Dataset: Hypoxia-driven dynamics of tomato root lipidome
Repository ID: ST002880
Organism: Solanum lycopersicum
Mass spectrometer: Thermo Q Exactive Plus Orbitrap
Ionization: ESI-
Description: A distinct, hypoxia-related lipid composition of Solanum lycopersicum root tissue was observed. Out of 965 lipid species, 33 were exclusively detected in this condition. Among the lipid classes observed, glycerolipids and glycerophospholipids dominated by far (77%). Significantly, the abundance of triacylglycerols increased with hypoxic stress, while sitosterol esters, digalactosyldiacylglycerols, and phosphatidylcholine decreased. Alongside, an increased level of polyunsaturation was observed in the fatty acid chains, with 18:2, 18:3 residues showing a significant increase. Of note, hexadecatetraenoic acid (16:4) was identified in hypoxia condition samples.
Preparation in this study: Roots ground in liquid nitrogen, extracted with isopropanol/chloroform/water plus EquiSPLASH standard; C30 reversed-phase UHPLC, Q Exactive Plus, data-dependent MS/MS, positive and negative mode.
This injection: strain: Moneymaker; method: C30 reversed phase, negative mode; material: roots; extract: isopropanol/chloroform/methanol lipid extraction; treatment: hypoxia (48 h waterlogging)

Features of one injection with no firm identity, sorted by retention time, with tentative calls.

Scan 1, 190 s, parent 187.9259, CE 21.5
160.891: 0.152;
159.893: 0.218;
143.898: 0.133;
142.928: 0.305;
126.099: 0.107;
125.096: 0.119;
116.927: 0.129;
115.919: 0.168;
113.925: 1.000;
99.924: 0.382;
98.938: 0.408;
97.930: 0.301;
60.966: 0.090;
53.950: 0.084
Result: Reads as inorganic or metal-containing ion.

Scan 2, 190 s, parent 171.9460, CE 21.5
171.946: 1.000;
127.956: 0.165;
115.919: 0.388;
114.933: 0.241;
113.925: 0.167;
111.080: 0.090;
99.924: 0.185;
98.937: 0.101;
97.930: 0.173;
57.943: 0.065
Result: Reads as inorganic or metal-containing ion.

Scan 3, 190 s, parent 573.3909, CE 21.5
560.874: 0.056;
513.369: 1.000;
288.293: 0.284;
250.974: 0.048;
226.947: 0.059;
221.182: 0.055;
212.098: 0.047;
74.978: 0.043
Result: Precursor loses C2H4O2 to 513.369. Tentative formulas, best first: C33H53N2O6- (score 0.27, explains 35%).

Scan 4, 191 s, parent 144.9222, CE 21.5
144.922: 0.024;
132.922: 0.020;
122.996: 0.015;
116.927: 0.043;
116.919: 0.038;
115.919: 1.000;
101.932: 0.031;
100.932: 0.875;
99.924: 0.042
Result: Reads as inorganic or metal-containing ion.

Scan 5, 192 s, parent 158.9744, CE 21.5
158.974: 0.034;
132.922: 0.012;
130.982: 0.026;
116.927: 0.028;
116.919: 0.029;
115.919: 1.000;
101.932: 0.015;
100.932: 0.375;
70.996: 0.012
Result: Reads as inorganic or metal-containing ion.

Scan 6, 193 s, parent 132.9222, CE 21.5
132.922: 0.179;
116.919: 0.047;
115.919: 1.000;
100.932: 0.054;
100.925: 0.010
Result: Reads as inorganic or metal-containing ion. This scan alone may not settle the call.

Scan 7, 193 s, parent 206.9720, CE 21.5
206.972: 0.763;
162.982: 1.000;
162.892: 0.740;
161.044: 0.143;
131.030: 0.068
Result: Reads as inorganic or metal-containing ion. The spectrum may be mixed.

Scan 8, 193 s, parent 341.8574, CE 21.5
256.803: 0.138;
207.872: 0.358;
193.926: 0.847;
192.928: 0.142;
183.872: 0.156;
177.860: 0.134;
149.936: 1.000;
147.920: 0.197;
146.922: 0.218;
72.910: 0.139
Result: Reads as inorganic or metal-containing ion.

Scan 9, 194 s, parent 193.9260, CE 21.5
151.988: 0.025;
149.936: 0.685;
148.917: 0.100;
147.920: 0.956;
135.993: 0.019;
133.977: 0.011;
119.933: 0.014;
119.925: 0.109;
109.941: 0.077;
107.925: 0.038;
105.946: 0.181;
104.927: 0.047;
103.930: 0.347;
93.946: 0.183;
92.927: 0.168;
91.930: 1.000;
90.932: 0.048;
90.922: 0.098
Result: Reads as inorganic or metal-containing ion.

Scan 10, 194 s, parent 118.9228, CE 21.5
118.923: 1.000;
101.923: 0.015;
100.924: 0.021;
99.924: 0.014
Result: Reads as inorganic or metal-containing ion.

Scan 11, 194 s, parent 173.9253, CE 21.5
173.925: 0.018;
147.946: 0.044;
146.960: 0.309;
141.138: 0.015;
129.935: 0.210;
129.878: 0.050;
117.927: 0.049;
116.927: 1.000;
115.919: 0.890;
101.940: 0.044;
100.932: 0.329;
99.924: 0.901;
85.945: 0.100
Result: Reads as inorganic or metal-containing ion.

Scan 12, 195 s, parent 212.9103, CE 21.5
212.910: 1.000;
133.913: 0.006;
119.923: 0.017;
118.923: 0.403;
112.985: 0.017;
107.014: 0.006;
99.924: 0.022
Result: Reads as inorganic or metal-containing ion.

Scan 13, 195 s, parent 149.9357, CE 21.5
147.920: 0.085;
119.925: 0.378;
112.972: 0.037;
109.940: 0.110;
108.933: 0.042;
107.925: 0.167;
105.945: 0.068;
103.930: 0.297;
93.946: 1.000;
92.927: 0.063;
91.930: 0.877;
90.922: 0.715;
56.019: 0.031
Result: Reads as inorganic or metal-containing ion.

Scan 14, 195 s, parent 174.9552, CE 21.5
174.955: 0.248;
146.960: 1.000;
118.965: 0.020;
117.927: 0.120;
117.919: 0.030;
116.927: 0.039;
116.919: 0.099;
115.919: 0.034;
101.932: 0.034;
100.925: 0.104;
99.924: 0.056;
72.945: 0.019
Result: Reads as inorganic or metal-containing ion.

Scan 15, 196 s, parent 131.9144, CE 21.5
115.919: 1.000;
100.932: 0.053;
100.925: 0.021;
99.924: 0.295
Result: Reads as inorganic or metal-containing ion. This scan alone may not settle the call.

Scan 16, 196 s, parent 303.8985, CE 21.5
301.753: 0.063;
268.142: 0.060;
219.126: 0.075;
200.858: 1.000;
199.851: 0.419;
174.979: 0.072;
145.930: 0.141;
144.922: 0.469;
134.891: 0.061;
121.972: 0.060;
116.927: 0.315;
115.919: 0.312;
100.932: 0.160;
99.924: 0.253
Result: Reads as inorganic or metal-containing ion.

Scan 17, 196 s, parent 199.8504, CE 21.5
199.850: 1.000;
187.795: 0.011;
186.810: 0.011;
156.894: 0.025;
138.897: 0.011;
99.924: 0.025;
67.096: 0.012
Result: Reads as inorganic or metal-containing ion.

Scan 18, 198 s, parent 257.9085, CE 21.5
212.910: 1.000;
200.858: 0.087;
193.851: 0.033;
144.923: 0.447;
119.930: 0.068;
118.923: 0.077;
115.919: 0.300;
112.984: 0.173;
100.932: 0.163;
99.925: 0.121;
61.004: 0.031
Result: Reads as inorganic or metal-containing ion.

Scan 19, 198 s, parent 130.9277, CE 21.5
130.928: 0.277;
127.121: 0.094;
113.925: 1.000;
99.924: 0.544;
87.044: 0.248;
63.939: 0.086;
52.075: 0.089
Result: Reads as inorganic or metal-containing ion.
